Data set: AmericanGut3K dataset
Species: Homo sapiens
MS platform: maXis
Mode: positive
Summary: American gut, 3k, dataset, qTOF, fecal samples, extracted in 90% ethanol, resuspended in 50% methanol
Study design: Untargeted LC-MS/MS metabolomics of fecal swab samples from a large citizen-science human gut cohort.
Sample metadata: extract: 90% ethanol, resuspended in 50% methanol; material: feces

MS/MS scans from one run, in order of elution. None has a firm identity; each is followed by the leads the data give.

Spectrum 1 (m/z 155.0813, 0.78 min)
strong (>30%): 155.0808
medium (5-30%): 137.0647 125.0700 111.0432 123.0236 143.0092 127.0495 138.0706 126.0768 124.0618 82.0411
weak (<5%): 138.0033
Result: C7H11N2O2+; most likely C7H10N2O2 as [M+H]+. No structure assigned.

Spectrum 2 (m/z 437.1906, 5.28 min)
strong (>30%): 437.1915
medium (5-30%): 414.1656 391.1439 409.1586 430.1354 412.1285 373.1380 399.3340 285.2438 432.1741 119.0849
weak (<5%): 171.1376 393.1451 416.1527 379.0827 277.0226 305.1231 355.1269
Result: Neutral losses: C2H4 to 409.1586. Low-mass fragments fit 119.0849 C9H11+.

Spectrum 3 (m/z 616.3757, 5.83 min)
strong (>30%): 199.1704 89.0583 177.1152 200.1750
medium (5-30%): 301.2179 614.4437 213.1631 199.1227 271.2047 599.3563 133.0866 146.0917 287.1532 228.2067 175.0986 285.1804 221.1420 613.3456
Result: Low-mass fragments fit 146.0917 C5H12N3O2+, 133.0866 C6H13O3+. Often a marker: 133.0866 (polyethylene glycol unit); isomers are possible.

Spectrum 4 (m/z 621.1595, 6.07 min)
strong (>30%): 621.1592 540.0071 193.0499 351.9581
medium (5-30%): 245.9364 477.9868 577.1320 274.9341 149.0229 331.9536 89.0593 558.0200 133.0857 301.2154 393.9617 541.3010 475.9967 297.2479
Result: Low-mass fragments fit 89.0593 C4H9O2+. Often a marker: 89.0593 (polyethylene glycol unit); isomers are possible.

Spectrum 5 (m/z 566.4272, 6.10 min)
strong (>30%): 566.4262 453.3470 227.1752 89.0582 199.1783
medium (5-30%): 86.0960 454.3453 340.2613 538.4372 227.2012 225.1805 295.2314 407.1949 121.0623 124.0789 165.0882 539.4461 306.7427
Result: Tentative composition C30H56N5O5+.
Peaks: m/z 86.0960 C5H12N+; m/z 121.0623 C6H7N3+•; m/z 227.1752 C12H23N2O2+; m/z 227.2012 C14H27O2+; m/z 295.2314 C12H31N4O4+; m/z 453.3470 C29H45N2O2+; m/z 566.4262 C30H56N5O5+ (precursor)
Structure candidates for C30H55N5O5 [M+H]+, most likely first: Viscumamide, CCC(C)C1NC(=O)C(CC(C)C)NC(=O)C(C(C)CC)NC(=O)C(CC(C)C)NC(=O)C(CC(C)C)NC1=O 0.15; CC(C)CC1NC(=O)C(CC(C)C)NC(=O)C(CC(C)C)NC(=O)C(CC(C)C)NC(=O)C(CC(C)C)NC1=O 0.14; Clavatustide C, CCC(C)C1NC(=O)C(CC(C)C)NC(=O)C(CC(C)C)NC(=O)C(CC(C)C)NC(=O)C(C(C)CC)NC1=O 0.10; Cyclo-(L-Ile-Leu-Leu-Leu-Leu), CCC(C)C1NC(=O)C(CC(C)C)NC(=O)C(CC(C)C)NC(=O)C(CC(C)C)NC(=O)C(CC(C)C)NC1=O 0.07; none of these 0.54

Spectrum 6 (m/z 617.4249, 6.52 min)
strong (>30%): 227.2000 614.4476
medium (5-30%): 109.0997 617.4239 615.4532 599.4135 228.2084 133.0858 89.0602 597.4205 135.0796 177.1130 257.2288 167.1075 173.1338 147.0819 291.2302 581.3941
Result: Tentative composition C33H61O10+. Another ion of the same compound would help confirm this.
Peaks: m/z 89.0602 C4H9O2+; m/z 133.0858 C6H13O3+; m/z 135.0796 C9H11O+; m/z 227.2000 C14H27O2+; m/z 291.2302 C19H31O2+; m/z 599.4135 C33H59O9+ (H2O lost); m/z 617.4239 C33H61O10+ (precursor)

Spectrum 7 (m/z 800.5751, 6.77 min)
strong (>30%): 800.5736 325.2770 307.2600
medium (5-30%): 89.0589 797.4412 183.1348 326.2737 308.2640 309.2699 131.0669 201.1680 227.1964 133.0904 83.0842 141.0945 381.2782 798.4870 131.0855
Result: Tentative composition C48H79O9+. The selected precursor is its M+1 isotope peak.

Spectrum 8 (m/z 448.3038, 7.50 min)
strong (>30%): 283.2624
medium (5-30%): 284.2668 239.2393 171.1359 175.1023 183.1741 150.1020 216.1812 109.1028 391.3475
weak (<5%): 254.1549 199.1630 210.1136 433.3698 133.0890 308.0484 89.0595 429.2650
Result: Tentative composition C26H42NO5+. A better scan would help confirm this.
Peaks: m/z 183.1741 C12H23O+; m/z 283.2624 C18H35O2+

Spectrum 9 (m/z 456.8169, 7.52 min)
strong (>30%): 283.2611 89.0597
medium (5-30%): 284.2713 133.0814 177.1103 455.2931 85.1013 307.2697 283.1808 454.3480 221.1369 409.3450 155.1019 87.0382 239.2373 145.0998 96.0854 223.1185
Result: Low-mass fragments fit 89.0597 C4H9O2+, 85.1013 C6H13+. Often a marker: 89.0597 (polyethylene glycol unit); isomers are possible.

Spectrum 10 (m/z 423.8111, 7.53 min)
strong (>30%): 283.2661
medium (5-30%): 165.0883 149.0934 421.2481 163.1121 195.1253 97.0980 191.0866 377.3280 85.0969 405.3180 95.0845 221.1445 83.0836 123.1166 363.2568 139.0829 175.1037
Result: Low-mass fragments fit 163.1121 C11H15O+, 123.1166 C9H15+.

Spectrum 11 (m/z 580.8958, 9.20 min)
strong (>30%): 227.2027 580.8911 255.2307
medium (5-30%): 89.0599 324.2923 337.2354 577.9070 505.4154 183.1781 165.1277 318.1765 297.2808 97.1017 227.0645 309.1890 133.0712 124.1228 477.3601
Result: Low-mass fragments fit 165.1277 C11H17O+, 97.1017 C7H13+, 89.0599 C4H9O2+. Often a marker: 89.0599 (polyethylene glycol unit); isomers are possible.

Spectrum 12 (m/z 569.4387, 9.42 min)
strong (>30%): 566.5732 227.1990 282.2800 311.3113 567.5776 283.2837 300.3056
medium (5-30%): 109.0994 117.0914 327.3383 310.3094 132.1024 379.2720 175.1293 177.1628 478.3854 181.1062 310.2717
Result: Low-mass fragments fit 132.1024 C6H14NO2+, 117.0914 C6H13O2+.
